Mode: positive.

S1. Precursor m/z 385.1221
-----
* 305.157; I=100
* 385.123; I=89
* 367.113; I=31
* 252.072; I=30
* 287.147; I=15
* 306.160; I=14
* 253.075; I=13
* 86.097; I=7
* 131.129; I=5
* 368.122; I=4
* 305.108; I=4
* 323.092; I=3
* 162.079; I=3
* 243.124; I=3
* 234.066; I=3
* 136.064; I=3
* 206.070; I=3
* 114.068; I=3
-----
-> [M+Na]+ of C12H27O10P; best candidate, uncertain: hexaethylene glycol monophosphate, O=P(O)(O)OCCOCCOCCOCCOCCOCCO. Class: Organic phosphoric acids and derivatives. Confidence 0.69. tR 0.7 min.
Candidates for C12H27O10P [M+Na]+, with the chance of each: hexaethylene glycol monophosphate, O=P(O)(O)OCCOCCOCCOCCOCCOCCO 0.69; other 0.31
Peaks: 287.147: C12H24NaO6+ (H3PO4 lost); 305.157: C12H26NaO7+ (HPO3 lost); 367.113: C12H25NaO9P+ (H2O lost); 385.123: C12H27NaO10P+ precursor

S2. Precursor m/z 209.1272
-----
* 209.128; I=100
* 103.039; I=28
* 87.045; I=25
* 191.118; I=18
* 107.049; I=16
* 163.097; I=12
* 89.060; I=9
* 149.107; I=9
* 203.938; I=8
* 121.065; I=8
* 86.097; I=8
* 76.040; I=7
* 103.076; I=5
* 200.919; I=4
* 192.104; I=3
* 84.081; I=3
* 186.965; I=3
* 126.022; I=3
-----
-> Tentative composition C9H18N2NaO2+. This ion alone may not settle the call. Confidence 0.81. tR 0.7 min.
Peaks: 76.040: C2H6NO2+; 84.081: C5H10N+; 86.097: C5H12N+; 87.045: C4H7O2+; 103.076: C5H11O2+; 107.049: C7H7O+; 121.065: C8H9O+ (CH9N2NaO lost); 149.107: C9H13N2+ (H5NaO2 lost); 209.128: C9H18N2NaO2+ precursor

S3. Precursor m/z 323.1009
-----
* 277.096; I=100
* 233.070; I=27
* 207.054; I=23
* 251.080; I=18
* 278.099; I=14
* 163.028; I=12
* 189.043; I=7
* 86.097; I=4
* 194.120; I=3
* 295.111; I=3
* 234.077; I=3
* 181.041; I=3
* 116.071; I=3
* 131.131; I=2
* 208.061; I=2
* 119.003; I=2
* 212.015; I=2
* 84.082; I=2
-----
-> Likely metal adduct ion. Confidence 0.51. tR 0.7 min.

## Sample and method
Organism: Homo sapiens
Acquired on: Q Exactive
Preparation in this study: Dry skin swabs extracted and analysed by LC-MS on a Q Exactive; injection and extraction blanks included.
Time: 12 days since placement
Material: skin swab, left hip (dry swab)
Clinical group: post rupture
Title: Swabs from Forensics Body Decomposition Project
Tags: Corpse, Swab, Decomposition
Accession: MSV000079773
